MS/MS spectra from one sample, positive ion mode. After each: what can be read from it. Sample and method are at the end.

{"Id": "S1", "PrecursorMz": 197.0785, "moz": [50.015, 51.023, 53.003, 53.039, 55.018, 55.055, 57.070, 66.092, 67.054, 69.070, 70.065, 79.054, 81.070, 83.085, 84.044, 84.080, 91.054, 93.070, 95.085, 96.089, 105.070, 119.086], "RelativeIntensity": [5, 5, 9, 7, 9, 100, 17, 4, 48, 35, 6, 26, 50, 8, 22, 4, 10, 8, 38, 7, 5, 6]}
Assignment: Ion formula probably C8H14NaO4+. Estimated probability 0.52. RT 465 s.
Annotated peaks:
- m/z 105.070 C8H9+ (loss of H5NaO4)
- m/z 95.085 C7H11+
- m/z 93.070 C7H9+
- m/z 91.054 C7H7+
- m/z 83.085 C6H11+
- m/z 81.070 C6H9+
- m/z 79.054 C6H7+
- m/z 69.070 C5H9+
- m/z 67.054 C5H7+
- m/z 57.070 C4H9+
- m/z 55.055 C4H7+
- m/z 55.018 C3H3O+
- m/z 53.039 C4H5+
- m/z 53.003 C3HO+
- m/z 51.023 C4H3+
Possible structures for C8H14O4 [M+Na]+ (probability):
- Suberic acid, O=C(O)CCCCCCC(=O)O, p=0.20
- not listed, p=0.80

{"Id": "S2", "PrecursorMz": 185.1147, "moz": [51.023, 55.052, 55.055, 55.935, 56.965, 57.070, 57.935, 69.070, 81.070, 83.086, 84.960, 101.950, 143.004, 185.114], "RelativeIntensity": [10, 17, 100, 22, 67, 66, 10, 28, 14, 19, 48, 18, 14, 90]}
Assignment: Ion formula probably C8H18NaO3+. A better scan would help confirm this. Estimated probability 0.74. RT 472 s.
Annotated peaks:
- m/z 185.114 C8H18NaO3+ precursor
- m/z 83.086 C6H11+
- m/z 81.070 C6H9+
- m/z 69.070 C5H9+
- m/z 57.070 C4H9+
- m/z 55.055 C4H7+
- m/z 51.023 C4H3+

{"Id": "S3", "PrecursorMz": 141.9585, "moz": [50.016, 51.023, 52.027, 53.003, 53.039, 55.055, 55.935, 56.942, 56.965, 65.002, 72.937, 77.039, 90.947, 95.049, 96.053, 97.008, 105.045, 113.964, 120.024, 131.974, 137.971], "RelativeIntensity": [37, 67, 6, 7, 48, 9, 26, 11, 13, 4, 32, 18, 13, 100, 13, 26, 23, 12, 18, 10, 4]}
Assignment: Probably not a sample metabolite as such: iron adduct ion, FeC3H4NO2+. Estimated probability 0.97. RT 466 s.

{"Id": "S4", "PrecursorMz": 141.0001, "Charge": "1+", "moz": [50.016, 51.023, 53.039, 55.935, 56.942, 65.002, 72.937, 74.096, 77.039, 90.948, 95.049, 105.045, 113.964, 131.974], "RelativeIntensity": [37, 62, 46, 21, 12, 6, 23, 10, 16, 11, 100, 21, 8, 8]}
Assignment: The ion is C6H5O2S+. Much of the strong signal is not assigned to this ion. RT 473 s.

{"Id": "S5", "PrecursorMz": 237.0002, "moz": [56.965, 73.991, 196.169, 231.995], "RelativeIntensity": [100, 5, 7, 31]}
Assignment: Probably not a sample metabolite as such: calcium adduct ion, CaC8H9N2O2S+. Estimated probability 0.56. RT 475 s.

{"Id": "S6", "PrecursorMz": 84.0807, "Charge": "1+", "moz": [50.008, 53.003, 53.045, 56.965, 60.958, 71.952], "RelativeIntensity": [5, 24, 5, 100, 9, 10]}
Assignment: Likely inorganic or metal-containing ion. A better scan would help confirm this. Estimated probability 0.78. RT 471 s.

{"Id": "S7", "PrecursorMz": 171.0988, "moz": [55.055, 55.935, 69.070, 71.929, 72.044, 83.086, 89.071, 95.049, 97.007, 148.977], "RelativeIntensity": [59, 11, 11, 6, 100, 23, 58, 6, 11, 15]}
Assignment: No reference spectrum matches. Formula: undetermined. Small ions: 95.049 C6H7O+. RT 471 s.

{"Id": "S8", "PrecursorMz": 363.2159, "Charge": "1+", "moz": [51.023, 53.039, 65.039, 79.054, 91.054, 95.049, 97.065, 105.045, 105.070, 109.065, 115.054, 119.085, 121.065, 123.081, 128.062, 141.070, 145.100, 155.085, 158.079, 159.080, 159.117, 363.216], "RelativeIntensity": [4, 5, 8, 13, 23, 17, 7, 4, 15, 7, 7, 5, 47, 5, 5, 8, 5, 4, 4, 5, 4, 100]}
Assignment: [M+H]+ of C21H30O5; a weak lead is 18-hydroxycorticosterone, CC12CCC(=O)C=C1CCC1C2C(O)CC2(CO)C(C(=O)CO)CCC12 or something close to it. Estimated probability 0.52. RT 475 s.
Annotated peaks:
- m/z 363.216 C21H31O5+ precursor
- m/z 159.117 C12H15+
- m/z 159.080 C11H11O+
- m/z 155.085 C12H11+
- m/z 145.100 C11H13+
- m/z 141.070 C11H9+
- m/z 128.062 C10H8+•
- m/z 123.081 C8H11O+
- m/z 121.065 C8H9O+
- m/z 119.085 C9H11+
- m/z 115.054 C9H7+
- m/z 109.065 C7H9O+
- m/z 105.070 C8H9+
- m/z 97.065 C6H9O+
- m/z 95.049 C6H7O+
- m/z 91.054 C7H7+
- m/z 79.054 C6H7+
- m/z 65.039 C5H5+
- m/z 53.039 C4H5+
- m/z 51.023 C4H3+
Possible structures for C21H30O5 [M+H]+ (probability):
- Hydrocortisone, CC12CCC(=O)C=C1CCC1C2C(O)CC2(C)C1CCC2(O)C(=O)CO, p=0.30
- 18-hydroxycorticosterone, CC12CCC(=O)C=C1CCC1C2C(O)CC2(CO)C(C(=O)CO)CCC12, p=0.17
- CC12CCC(=O)C=C1CCC1C2C(O)CC23COC(O)(CO)C2CCC13, p=0.06
- CC12CCC(=O)C=C1CCC1C2C(O)CC2(C)C1CCC21OC1(O)CO, p=0.05
- CC(=O)C1C(O)C(O)C2C3CCC4=CC(=O)CCC4(C)C3C(O)CC12C, p=0.04
- not listed, p=0.38

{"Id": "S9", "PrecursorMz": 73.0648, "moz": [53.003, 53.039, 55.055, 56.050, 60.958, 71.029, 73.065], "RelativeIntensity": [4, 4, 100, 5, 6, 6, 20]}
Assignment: Ion C4H9O+, likely [M+H]+ of C4H8O; structure open. Estimated probability 0.95. RT 468 s.
Annotated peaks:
- m/z 73.065 C4H9O+ precursor
- m/z 55.055 C4H7+ (loss of H2O)
Possible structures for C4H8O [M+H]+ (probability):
- Tetrahydrofuran, C1CCOC1, p=0.34
- Butanone, CCC(C)=O, p=0.08
- 2-methylpropanal, CC(C)C=O, p=0.06
- Cyclobutanol, OC1CCC1, p=0.03
- not listed, p=0.49

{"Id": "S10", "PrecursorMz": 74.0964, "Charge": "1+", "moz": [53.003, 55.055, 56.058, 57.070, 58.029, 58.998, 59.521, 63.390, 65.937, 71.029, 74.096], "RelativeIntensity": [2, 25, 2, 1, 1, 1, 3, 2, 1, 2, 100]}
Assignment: Ion formula probably C4H12N+. RT 475 s.

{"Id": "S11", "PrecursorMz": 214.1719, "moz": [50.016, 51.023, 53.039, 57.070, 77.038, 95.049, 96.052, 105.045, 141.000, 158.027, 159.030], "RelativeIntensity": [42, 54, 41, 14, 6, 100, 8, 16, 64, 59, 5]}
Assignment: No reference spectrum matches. Formula: undetermined. RT 472 s.

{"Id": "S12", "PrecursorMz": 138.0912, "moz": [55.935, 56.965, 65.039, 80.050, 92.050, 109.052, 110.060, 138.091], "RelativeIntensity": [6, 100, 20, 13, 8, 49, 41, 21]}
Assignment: The ion is C8H12NO+. Estimated probability 0.98. RT 467 s.
Annotated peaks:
- m/z 138.091 C8H12NO+ precursor
- m/z 110.060 C6H8NO+ (loss of C2H4)
- m/z 109.052 C6H7NO+•
- m/z 92.050 C6H6N+ (loss of C2H6O)
- m/z 80.050 C5H6N+ (loss of C3H6O)
- m/z 65.039 C5H5+ (loss of C3H7NO)

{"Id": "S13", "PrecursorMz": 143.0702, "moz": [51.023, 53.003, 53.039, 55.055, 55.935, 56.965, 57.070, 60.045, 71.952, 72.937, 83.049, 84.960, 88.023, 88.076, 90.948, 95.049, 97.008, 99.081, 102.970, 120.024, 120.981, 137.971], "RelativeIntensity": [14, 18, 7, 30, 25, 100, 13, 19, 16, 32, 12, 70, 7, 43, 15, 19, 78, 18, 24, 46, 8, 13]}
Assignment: Ion formula probably C7H11O3+. The call may need more than this one scan. Much of the strong signal is not assigned to this ion. RT 467 s.

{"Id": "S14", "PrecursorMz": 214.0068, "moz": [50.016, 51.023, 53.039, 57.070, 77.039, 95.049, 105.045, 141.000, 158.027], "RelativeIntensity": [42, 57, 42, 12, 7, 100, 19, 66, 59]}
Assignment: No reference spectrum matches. Formula: undetermined. RT 474 s.

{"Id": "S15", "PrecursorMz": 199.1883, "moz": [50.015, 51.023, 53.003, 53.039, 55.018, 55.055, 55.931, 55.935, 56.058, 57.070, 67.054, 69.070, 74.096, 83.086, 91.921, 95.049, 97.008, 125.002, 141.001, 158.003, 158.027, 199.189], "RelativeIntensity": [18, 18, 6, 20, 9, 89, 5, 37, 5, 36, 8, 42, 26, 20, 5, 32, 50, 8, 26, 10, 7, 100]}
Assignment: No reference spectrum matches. Formula: undetermined. Small ions: 74.096 C4H12N+. RT 474 s.

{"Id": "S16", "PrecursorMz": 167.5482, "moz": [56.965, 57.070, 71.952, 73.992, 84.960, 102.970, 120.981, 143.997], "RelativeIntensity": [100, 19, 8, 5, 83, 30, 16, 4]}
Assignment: Likely inorganic or metal-containing ion. Estimated probability 0.80. RT 469 s.

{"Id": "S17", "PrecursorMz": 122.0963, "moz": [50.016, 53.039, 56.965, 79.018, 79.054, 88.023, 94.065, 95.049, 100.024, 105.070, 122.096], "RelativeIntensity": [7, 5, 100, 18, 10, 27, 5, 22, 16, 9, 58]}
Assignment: Ion formula probably C8H12N+. A better scan would help confirm this. Much of the strong signal is not assigned to this ion. RT 469 s.

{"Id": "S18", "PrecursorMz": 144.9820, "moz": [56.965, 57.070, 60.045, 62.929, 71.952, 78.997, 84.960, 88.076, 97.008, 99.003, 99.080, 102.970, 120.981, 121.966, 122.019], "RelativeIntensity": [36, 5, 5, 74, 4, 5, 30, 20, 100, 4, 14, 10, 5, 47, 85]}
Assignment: Likely inorganic or metal-containing ion. A better scan would help confirm this. Estimated probability 0.78. RT 471 s.

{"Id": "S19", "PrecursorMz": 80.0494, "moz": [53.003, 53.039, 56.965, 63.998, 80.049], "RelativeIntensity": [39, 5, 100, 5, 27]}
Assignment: Ion formula probably C5H6N+. The call may need more than this one scan. Much of the strong signal is not assigned to this ion. RT 476 s.

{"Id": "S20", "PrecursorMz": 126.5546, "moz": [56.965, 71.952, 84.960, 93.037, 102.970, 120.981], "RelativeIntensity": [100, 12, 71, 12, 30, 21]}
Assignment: Likely inorganic or metal-containing ion. Estimated probability 0.80. RT 471 s.

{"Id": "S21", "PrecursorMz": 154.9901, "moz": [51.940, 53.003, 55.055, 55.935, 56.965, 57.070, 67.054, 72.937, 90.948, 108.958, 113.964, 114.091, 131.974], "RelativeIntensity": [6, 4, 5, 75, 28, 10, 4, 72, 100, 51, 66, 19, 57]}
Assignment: Likely inorganic or metal-containing ion. Estimated probability 0.80. RT 475 s.

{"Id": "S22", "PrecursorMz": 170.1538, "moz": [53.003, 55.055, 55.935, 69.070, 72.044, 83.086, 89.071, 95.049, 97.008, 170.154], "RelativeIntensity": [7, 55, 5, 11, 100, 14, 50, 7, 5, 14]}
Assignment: Ion C10H20NO+, likely [M+H]+ of C10H19NO; structure open. Estimated probability 0.80. RT 469 s.
Annotated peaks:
- m/z 170.154 C10H20NO+ precursor
- m/z 83.086 C6H11+ (loss of C4H9NO)
- m/z 72.044 C3H6NO+ (loss of C7H14)
- m/z 69.070 C5H9+
- m/z 55.055 C4H7+
- m/z 53.003 C3HO+

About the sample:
Organism: Homo sapiens
Instrument: Q Exactive
Sample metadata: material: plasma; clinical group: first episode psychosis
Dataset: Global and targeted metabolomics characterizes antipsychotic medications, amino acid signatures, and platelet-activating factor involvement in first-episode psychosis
